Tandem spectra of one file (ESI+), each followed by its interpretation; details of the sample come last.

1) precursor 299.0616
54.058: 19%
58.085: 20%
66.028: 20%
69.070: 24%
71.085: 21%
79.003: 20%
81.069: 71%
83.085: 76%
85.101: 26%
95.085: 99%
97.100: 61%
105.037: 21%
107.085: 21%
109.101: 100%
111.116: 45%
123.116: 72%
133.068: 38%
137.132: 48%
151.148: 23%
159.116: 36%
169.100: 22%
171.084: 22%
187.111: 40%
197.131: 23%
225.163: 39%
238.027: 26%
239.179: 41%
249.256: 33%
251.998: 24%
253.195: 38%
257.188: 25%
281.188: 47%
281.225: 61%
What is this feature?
Small ions: 95.085 C7H11+, 85.101 C6H13+, 81.069 C6H9+, 69.070 C5H9+. Retention time: 20.3 min.

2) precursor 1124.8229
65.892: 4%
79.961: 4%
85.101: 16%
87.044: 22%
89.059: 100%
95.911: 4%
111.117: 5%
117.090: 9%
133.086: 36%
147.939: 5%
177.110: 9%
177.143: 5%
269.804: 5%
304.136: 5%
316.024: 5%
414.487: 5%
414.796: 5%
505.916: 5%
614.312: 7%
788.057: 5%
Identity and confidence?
Likely formula C56H114O20 ([M+NH4]+, ion C56H118NO20+). Confidence 0.75. Retention time: 22.1 min.
Possible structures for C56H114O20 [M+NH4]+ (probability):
- CCCCCCCCCCCCCCCCCCOCCOCCOCCOCCOCCOCCOCCOCCOCCOCCOCCOCCOCCOCCOCCOCCOCCOCCOCCO 41%
- none of these 59%

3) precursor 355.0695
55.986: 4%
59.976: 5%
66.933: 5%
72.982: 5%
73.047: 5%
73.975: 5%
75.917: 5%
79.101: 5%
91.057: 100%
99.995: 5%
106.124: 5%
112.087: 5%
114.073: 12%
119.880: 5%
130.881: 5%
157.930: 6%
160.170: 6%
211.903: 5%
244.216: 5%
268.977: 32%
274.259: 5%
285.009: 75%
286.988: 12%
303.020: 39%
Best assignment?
Likely siloxane background ion. A better scan would help confirm this. Confidence 0.93. Retention time: 22.6 min.

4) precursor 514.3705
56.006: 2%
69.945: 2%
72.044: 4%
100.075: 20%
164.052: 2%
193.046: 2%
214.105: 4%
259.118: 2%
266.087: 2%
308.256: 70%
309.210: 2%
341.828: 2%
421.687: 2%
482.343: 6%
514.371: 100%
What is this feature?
Likely formula C26H53NO7 ([M+Na]+, ion C26H53NNaO7+). A better scan would help confirm this. Confidence 0.80. Retention time: 21.0 min.

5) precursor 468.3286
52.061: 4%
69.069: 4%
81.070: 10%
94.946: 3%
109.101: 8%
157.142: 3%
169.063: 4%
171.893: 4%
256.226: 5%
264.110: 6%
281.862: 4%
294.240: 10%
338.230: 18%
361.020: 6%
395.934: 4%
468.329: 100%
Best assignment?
Best ion formula, uncertain: C24H47NNaO6+. A better scan would help confirm this. Confidence 0.79. Retention time: 21.0 min.

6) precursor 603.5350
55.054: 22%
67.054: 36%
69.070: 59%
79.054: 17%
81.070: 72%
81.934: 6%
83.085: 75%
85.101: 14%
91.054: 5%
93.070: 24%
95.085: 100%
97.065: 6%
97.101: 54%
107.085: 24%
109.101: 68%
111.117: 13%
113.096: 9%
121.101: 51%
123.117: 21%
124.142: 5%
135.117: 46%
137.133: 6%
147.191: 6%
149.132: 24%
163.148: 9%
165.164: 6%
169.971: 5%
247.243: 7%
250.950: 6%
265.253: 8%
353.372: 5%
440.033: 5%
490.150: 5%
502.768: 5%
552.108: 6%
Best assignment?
Likely formula C39H72O5 ([M+H-H2O]+, ion C39H71O4+). Likely class: Glycerolipids. Confidence 0.82. Retention time: 24.9 min.

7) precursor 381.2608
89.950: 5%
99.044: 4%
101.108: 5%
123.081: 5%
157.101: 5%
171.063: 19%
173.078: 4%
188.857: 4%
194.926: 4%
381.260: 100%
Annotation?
Best ion formula, uncertain: C20H38NaO5+. Another ion of the same compound would help confirm this. Confidence 0.56. Retention time: 20.9 min.

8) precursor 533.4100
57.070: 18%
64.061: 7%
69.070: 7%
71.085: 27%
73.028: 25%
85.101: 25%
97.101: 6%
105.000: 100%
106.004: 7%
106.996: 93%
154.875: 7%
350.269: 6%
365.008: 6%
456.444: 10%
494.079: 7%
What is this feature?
Small ions: 97.101 C7H13+, 85.101 C6H13+, 73.028 C3H5O2+, 71.085 C5H11+, 69.070 C5H9+, 57.070 C4H9+. Retention time: 23.2 min.

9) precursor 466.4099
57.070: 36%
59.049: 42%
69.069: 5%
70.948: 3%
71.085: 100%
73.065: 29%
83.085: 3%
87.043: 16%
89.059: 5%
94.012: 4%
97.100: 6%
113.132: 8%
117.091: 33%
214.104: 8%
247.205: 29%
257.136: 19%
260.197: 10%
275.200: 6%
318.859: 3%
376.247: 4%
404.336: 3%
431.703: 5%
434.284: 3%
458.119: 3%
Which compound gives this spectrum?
Likely formula C25H52O6 ([M+NH4]+, ion C25H56NO6+). Confidence 0.76. Retention time: 20.2 min.

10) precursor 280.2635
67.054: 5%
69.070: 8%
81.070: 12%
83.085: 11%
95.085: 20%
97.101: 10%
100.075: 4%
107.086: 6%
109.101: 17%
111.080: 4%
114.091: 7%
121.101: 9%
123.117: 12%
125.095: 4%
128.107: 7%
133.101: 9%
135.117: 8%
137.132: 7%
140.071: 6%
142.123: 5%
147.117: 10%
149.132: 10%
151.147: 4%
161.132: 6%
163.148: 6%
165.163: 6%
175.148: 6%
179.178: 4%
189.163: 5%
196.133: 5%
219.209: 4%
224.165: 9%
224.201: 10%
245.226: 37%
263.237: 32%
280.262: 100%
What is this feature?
Losses from the precursor: NH3 to 263.237, H2O + NH3 to 245.226, C4H8 to 224.201. A weak lead: FA 18:2 amide, C18H33NO, [M+H]+. Confidence 0.70. Retention time: 20.0 min.

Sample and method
Source given for the study: environmental samples
Instrument: Q Exactive
Preparation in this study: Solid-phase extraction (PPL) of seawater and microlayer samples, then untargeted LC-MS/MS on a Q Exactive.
Setting: seaspray mesocosm
Extract: solid-phase extraction (PPL)
Material: filter
Data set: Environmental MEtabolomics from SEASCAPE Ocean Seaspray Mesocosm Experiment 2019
